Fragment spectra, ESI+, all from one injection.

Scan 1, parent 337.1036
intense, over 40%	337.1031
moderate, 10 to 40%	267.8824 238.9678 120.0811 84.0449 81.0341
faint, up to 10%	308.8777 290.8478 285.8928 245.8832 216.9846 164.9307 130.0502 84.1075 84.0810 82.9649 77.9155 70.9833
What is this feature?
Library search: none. Formula: undetermined. Low-mass fragments fit 130.0502 C5H8NO3+, 120.0811 C8H10N+, 84.0810 C5H10N+, 84.0449 C4H6NO+, 81.0341 C5H5O+. Commonly read as 120.0811 (phenylalanine immonium), 84.0810 (lysine or pipecolate immonium), 84.0449 (glutamate or glutamine fragment), though other structures fit. tR 60 s.

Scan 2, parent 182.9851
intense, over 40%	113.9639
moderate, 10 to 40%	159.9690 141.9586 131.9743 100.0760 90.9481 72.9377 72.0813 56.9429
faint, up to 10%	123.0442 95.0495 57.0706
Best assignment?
Reads as inorganic or metal-containing ion. (p = 0.80). tR 60 s.

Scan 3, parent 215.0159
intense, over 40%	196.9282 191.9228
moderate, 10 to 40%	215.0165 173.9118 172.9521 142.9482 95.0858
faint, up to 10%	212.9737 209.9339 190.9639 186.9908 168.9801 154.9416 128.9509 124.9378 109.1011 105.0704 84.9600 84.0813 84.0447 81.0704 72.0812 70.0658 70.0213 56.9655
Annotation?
Best ion formula, uncertain: C6H8NaO7+. This spectrum alone may not be enough to confirm it. Some main peaks are unassigned, so the spectrum may be mixed. tR 60 s.

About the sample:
Sample origin: Golden Syrian hamster
MS platform: Q Exactive Plus
Material: liver
Method: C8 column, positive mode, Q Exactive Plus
Health: infected with Leishmania donovani
Treatment: no antibiotics
Data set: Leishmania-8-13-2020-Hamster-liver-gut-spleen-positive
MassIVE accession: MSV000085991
